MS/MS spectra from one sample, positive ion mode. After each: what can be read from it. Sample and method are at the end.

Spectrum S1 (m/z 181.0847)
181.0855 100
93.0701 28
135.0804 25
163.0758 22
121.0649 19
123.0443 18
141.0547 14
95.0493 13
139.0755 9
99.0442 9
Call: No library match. No formula scored well. Precursor loses CH2O2 to 135.0804. Fragments with one fitting formula: 141.0547 C7H9O3+, 139.0755 C8H11O2+, 135.0804 C9H11O+, 123.0443 C7H7O2+, 121.0649 C8H9O+, 99.0442 C5H7O2+, 95.0493 C6H7O+, 93.0701 C7H9+. tR 56 s.

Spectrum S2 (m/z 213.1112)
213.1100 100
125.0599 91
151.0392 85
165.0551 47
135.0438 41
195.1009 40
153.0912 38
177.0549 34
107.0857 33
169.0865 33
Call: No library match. No formula scored well. Precursor loses H2O to 195.1009, C2H4O2 to 153.0912. Fragments with one fitting formula: 169.0865 C9H13O3+, 153.0912 C9H13O2+, 125.0599 C7H9O2+, 107.0857 C8H11+. tR 58 s.

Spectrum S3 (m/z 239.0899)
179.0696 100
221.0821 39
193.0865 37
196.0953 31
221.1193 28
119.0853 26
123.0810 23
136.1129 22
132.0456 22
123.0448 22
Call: Ion formula probably C10H16NaO5+. A better scan would help confirm this. tR 60 s.

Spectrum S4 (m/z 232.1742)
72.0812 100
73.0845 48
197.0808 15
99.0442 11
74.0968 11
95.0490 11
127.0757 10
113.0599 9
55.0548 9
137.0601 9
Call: Likely formula C11H22N2O3 ([M+H]+, ion C11H23N2O3+). Class: Carboxylic acids and derivatives. What was isolated is the M+1 isotope of that ion. (p = 0.92). tR 60 s.

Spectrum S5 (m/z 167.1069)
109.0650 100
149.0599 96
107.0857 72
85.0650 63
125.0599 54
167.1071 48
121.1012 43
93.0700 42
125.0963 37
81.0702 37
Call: Likely formula C10H14O2 ([M+H]+, ion C10H15O2+). (p = 0.85). tR 62 s.
Fragment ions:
  81.0702: C6H9+ loss of C4H6O2
  85.0650: C5H9O+ loss of C5H6O
  93.0700: C7H9+ loss of C3H6O2
  107.0857: C8H11+ loss of C2H4O2
  109.0650: C7H9O+ loss of C3H6O
  121.1012: C9H13+ loss of CH2O2
  125.0599: C7H9O2+ loss of C3H6
  125.0963: C8H13O+ loss of C2H2O
  167.1071: precursor

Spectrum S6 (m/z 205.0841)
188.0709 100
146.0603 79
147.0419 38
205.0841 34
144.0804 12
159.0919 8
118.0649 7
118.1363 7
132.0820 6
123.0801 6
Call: Ion formula probably C10H14NaO3+. Another ion of the same compound would help confirm this. Some main peaks are unassigned, so the spectrum may be mixed. tR 66 s.

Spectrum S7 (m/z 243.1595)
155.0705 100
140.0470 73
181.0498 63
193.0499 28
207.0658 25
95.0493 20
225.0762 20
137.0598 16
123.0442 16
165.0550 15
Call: Ion formula probably C13H23O4+. (p = 0.77). tR 68 s.
Fragment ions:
  95.0493: C6H7O+
  123.0442: C7H7O2+
  140.0470: C7H8O3+•
  155.0705: C8H11O3+ loss of C5H12O

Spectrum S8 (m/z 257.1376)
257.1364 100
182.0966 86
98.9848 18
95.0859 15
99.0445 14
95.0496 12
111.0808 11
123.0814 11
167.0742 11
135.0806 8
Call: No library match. No formula scored well. Fragments with one fitting formula: 135.0806 C9H11O+, 111.0808 C7H11O+, 99.0445 C5H7O2+, 95.0859 C7H11+, 95.0496 C6H7O+. tR 74 s.

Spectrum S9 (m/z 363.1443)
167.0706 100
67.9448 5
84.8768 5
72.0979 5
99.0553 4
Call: Ion formula probably C19H23O7+. (p = 0.89). tR 74 s.
Fragment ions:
  167.0706: C9H11O3+

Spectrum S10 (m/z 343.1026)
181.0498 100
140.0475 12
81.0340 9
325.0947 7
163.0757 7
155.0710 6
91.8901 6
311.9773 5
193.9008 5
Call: [M+H-H2O]+ of C15H20O10; a weak lead is COc1cc(C(=O)OCC2OC(O)C(O)C(O)C2O)cc(OC)c1O or something close to it. Class: Tannins. (p = 0.57). tR 79 s.
Fragment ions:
  81.0340: C5H5O+
  140.0475: C7H8O3+•
  155.0710: C8H11O3+
  163.0757: C10H11O2+
  181.0498: C9H9O4+
Possible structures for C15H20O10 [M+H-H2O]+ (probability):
  COc1cc(C(=O)OCC2OC(O)C(O)C(O)C2O)cc(OC)c1O: 57%
  Benzoic acid + 1O, 2MeO, O-Hex, COc1cc(C(=O)OC2OC(CO)C(O)C(O)C2O)cc(OC)c1O: 5%
  not listed: 38%

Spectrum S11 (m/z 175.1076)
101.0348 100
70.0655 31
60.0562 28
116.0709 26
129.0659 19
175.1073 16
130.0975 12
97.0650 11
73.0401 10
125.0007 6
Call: Ion formula probably C7H15N2O3+. This spectrum alone may not be enough to confirm it. (p = 0.54). tR 81 s.
Fragment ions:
  70.0655: C4H8N+
  73.0401: C2H5N2O+
  97.0650: C6H9O+ loss of CH6N2O2
  101.0348: C3H5N2O2+ loss of C4H10O
  116.0709: C5H10NO2+ loss of C2H5NO
  129.0659: C5H9N2O2+ loss of C2H6O
  175.1073: precursor
Possible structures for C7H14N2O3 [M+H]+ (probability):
  4,5-diethoxyimidazolidin-2-one, CCOC1NC(=O)NC1OCC: 15%
  not listed: 85%

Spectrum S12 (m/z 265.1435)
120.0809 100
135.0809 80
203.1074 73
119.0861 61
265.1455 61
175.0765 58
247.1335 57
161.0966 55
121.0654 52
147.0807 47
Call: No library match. No formula scored well. Precursor loses H2O to 247.1335, C6H10O4 to 119.0861. Fragments with one fitting formula: 135.0809 C9H11O+, 121.0654 C8H9O+, 120.0809 C8H10N+, 119.0861 C9H11+. Possible markers: 120.0809 (phenylalanine immonium). tR 89 s.

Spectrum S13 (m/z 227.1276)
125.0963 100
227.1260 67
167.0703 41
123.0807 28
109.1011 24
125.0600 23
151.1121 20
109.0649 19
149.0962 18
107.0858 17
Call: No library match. Ranked ion formulas (unconfirmed): C12H19O4+ (score 0.87, explains 88%). If right, neutral C12H18O4, [M+H]+. Under C12H19O4+: peaks explained: 167.0703 C9H11O3+, 151.1121 C10H15O+, 149.0962 C10H13O+, 125.0963 C8H13O+, 125.0600 C7H9O2+, 109.1011 C8H13+, 109.0649 C7H9O+, 107.0858 C8H11+. tR 92 s.

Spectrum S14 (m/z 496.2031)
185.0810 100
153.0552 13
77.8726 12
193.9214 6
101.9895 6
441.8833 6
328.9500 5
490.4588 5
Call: [M+NH4]+ of C20H30O13; a weak lead is COc1cc(OC2OC(COC3OCC(O)C(O)C3O)C(O)C(O)C2O)cc(OC)c1OC or something close to it. (p = 0.63). tR 94 s.
Fragment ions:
  153.0552: C8H9O3+
  185.0810: C9H13O4+

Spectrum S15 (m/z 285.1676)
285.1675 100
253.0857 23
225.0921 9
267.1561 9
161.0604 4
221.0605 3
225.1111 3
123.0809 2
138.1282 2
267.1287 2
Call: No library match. No formula scored well. Precursor loses H2O to 267.1561. Fragments with one fitting formula: 138.1282 C9H16N+. tR 94 s.

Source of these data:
Organism or sample type: Homo sapiens
Acquired on: Q Exactive
Material: skin swab
Title: Pharm vs Control Skin study
